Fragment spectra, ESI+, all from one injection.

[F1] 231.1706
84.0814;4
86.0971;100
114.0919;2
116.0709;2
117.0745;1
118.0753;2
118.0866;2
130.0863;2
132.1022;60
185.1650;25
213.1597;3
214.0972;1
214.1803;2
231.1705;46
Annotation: Likely formula C11H22N2O3 ([M+H]+, ion C11H23N2O3+). It comes off at 1.6 min.
Peak formulas, by exact mass: m/z 86.0971 C5H12N+; m/z 132.1022 C6H14NO2+ (loss of C5H9NO); m/z 185.1650 C10H21N2O+ (loss of CH2O2); m/z 231.1705 C11H23N2O3+ (precursor)
Structure candidates for C11H22N2O3 [M+H]+, most likely first: CCCCNCC(=O)NC(C(=O)O)C(C)C (0.30); Leucylvaline, CC(C)CC(N)C(=O)NC(C(=O)O)C(C)C (0.12); H-Ile-Val-OH, CCC(C)C(N)C(=O)NC(C(=O)O)C(C)C (0.07); Valylleucine, CC(C)CC(NC(=O)C(N)C(C)C)C(=O)O (0.04); none of these (0.47)

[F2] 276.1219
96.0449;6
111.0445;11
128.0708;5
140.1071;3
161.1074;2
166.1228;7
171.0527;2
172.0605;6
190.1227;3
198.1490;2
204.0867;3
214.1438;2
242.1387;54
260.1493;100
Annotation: Ion formula probably C13H19NNaO4+. This scan alone may not settle the call. Much of the strong signal is not assigned to this ion. It comes off at 1.6 min.

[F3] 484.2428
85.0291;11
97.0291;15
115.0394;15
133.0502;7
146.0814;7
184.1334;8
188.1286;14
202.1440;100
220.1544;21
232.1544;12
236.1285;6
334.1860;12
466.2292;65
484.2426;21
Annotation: Fragments with one fitting formula: 146.0814 C6H12NO3+, 115.0394 C5H7O3+, 97.0291 C5H5O2+, 85.0291 C4H5O2+. It comes off at 1.6 min.

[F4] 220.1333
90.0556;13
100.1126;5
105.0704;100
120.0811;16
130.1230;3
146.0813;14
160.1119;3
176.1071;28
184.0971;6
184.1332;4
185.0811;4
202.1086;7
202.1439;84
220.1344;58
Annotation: Likely formula C13H17NO2 ([M+H]+, ion C13H18NO2+). This scan alone may not settle the call. It comes off at 1.6 min.
Peak formulas, by exact mass: m/z 90.0556 C3H8NO2+; m/z 100.1126 C6H14N+; m/z 105.0704 C8H9+; m/z 120.0811 C8H10N+; m/z 176.1071 C11H14NO+ (loss of C2H4O); m/z 220.1344 C13H18NO2+ (precursor)

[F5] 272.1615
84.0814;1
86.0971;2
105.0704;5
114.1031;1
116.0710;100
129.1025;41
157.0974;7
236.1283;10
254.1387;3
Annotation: Ion formula probably C12H22N3O4+. It comes off at 1.7 min.
Peak formulas, by exact mass: m/z 105.0704 C8H9+; m/z 116.0710 C5H10NO2+; m/z 129.1025 C6H13N2O+; m/z 157.0974 C7H13N2O2+

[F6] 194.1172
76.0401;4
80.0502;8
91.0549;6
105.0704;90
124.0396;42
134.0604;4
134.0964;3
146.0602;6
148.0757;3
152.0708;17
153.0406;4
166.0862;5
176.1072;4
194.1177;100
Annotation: Likely formula C11H15NO2 ([M+H]+, ion C11H16NO2+). It comes off at 1.7 min.
Peak formulas, by exact mass: m/z 80.0502 C5H6N+; m/z 91.0549 C7H7+; m/z 105.0704 C8H9+ (loss of C3H7NO2); m/z 124.0396 C6H6NO2+ (loss of C5H10); m/z 134.0604 C8H8NO+ (loss of C3H8O); m/z 146.0602 C9H8NO+ (loss of C2H8O); m/z 152.0708 C8H10NO2+ (loss of C3H6); m/z 166.0862 C9H12NO2+ (loss of C2H4); m/z 176.1072 C11H14NO+ (loss of H2O); m/z 194.1177 C11H16NO2+ (precursor)

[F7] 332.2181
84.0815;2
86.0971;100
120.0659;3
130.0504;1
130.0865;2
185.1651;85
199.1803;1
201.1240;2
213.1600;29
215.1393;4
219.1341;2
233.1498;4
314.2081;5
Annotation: [M+H]+ of C15H29N3O5; a weak lead is Leu-Val-Thr, CC(C)CC(N)C(=O)NC(C(=O)NC(C(=O)O)C(C)O)C(C)C or something close to it. Class: Polypeptides. It comes off at 1.7 min.
Peak formulas, by exact mass: m/z 86.0971 C5H12N+; m/z 185.1651 C10H21N2O+; m/z 213.1600 C11H21N2O2+; m/z 215.1393 C10H19N2O3+; m/z 314.2081 C15H28N3O4+ (loss of H2O)
Structure candidates for C15H29N3O5 [M+H]+, most likely first: Leu-Val-Thr, CC(C)CC(N)C(=O)NC(C(=O)NC(C(=O)O)C(C)O)C(C)C (0.09); Val-Leu-Thr, CC(C)CC(NC(=O)C(N)C(C)C)C(=O)NC(C(=O)O)C(C)O (0.05); Ile-Val-Thr, CCC(C)C(N)C(=O)NC(C(=O)NC(C(=O)O)C(C)O)C(C)C (0.04); none of these (0.82)

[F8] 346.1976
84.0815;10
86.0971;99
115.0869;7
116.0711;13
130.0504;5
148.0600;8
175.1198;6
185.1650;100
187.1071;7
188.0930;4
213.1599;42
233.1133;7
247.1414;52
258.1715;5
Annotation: Likely formula C15H27N3O6 ([M+H]+, ion C15H28N3O6+). Class: Polypeptides. This scan alone may not settle the call. It comes off at 1.7 min.
Peak formulas, by exact mass: m/z 84.0815 C5H10N+; m/z 86.0971 C5H12N+; m/z 115.0869 C5H11N2O+; m/z 116.0711 C5H10NO2+; m/z 130.0504 C5H8NO3+; m/z 148.0600 C5H10NO4+; m/z 185.1650 C10H21N2O+; m/z 188.0930 C8H14NO4+; m/z 213.1599 C11H21N2O2+; m/z 233.1133 C9H17N2O5+; m/z 258.1715 C13H24NO4+ (loss of C2H4N2O2)
Structure candidates for C15H27N3O6 [M+H]+, most likely first: Leu-Val-Asp, CC(C)CC(N)C(=O)NC(C(=O)NC(CC(=O)O)C(=O)O)C(C)C (0.30); Ile-Val-Asp, CCC(C)C(N)C(=O)NC(C(=O)NC(CC(=O)O)C(=O)O)C(C)C (0.08); none of these (0.62)

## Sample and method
Organism or sample type: Mus musculus
MS platform: Q Exactive
Study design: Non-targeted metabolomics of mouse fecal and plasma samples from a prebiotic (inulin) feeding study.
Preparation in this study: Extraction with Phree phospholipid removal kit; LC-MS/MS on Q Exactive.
Material: feces
Extract: Phree phospholipid removal kit
Treatment: inulin prebiotic
Title: Plasma and Fecal Samples
Accession: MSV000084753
